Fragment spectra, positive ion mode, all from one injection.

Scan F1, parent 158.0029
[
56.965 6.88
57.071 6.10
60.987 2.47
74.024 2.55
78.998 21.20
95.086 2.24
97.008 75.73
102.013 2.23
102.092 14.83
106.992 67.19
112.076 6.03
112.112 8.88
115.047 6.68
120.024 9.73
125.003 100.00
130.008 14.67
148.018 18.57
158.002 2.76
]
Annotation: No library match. No confident formula. Losses from the precursor: CO to 130.008. Retention 5.1 min.

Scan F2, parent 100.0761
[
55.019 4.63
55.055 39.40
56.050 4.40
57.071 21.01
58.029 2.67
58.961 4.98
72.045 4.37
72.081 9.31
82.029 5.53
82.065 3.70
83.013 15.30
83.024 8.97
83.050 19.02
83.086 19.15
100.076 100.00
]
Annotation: Ion C5H10NO+, likely [M+H]+ of C5H9NO; structure open. Estimated probability 0.72. Retention 5.0 min.
Peak assignments: 55.019 C3H3O+ (loss of C2H7N) | 55.055 C4H7+ (loss of CH3NO) | 56.050 C3H6N+ (loss of C2H4O) | 57.071 C4H9+ (loss of HNCO) | 58.029 C2H4NO+ (loss of C3H6) | 72.045 C3H6NO+ (loss of C2H4) | 72.081 C4H10N+ (loss of CO) | 82.065 C5H8N+ (loss of H2O) | 83.050 C5H7O+ (loss of NH3) | 100.076 C5H10NO+ precursor

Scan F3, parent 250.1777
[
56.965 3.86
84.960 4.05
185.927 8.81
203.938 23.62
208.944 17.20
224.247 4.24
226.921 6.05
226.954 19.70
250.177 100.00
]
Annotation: Reads as inorganic or metal-containing ion. Estimated probability 0.80. Retention 5.2 min.

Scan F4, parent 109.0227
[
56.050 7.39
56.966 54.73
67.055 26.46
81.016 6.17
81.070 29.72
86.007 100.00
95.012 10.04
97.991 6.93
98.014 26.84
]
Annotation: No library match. No confident formula. Retention 5.0 min.

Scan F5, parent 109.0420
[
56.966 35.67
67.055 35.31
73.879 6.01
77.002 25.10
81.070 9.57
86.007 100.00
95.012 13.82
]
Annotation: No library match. No confident formula. Retention 5.1 min.

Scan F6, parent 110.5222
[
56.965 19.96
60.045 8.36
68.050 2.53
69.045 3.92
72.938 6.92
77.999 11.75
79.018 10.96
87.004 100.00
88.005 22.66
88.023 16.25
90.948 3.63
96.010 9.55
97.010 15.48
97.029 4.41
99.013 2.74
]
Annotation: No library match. No confident formula. Retention 5.1 min.

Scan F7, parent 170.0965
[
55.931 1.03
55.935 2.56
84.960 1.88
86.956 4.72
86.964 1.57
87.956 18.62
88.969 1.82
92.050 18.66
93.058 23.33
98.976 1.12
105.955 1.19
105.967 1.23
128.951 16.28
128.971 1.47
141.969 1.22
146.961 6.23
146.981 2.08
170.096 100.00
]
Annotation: Best ion formula, uncertain: C12H12N+. The call may need more than this one scan. Retention 5.1 min.

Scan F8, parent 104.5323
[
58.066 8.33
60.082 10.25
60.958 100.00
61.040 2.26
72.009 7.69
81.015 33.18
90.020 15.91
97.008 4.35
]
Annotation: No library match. No confident formula. Retention 5.2 min.

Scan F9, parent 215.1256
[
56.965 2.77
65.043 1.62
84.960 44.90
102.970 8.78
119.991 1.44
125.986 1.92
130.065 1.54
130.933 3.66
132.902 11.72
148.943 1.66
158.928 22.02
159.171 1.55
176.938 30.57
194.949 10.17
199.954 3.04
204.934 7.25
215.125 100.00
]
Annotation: Reads as inorganic or metal-containing ion. Estimated probability 0.80. Retention 5.1 min.

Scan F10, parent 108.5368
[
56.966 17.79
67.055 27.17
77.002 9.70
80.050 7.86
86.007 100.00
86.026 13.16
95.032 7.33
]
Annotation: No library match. No confident formula. Retention 5.2 min.

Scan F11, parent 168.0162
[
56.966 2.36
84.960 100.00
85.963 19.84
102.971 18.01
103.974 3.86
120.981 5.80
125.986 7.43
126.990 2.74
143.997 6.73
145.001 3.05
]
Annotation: Reads as inorganic or metal-containing ion. Estimated probability 0.80. Retention 5.2 min.

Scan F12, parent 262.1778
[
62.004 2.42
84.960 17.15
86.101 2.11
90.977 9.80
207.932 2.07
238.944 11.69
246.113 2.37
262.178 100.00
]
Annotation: Reads as inorganic or metal-containing ion. Estimated probability 0.80. Retention 5.0 min.

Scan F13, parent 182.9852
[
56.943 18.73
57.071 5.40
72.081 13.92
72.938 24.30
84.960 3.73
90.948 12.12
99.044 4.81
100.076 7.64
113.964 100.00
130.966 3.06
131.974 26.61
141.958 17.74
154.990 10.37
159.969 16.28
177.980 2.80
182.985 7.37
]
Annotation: Reads as inorganic or metal-containing ion. Estimated probability 0.80. Retention 5.2 min.

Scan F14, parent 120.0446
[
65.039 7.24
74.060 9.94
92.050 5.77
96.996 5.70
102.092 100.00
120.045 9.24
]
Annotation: Best ion formula, uncertain: C7H6NO+. The call may need more than this one scan. Retention 5.2 min.

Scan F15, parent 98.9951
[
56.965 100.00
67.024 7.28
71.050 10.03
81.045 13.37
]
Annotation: Reads as inorganic or metal-containing ion. A better scan would help confirm this. Estimated probability 0.78. Retention 5.2 min.

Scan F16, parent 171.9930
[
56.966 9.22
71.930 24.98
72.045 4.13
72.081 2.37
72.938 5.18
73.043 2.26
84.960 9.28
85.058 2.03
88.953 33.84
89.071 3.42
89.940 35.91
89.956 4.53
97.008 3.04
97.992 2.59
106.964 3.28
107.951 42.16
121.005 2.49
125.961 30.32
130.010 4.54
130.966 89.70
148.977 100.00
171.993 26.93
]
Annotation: Reads as inorganic or metal-containing ion. Estimated probability 0.80. Retention 5.1 min.

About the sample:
MS platform: Q Exactive Plus
Run details: state: MO; extract: methanol/dichloromethane/ethyl acetate/acetonitrile 1:1:1:1; setting: city: Blue Springs; method: C18 reverse phase, positive mode, Q Exactive Plus; material: backyard soil
Project: Universtiy of Oklahoma USA soils 2019
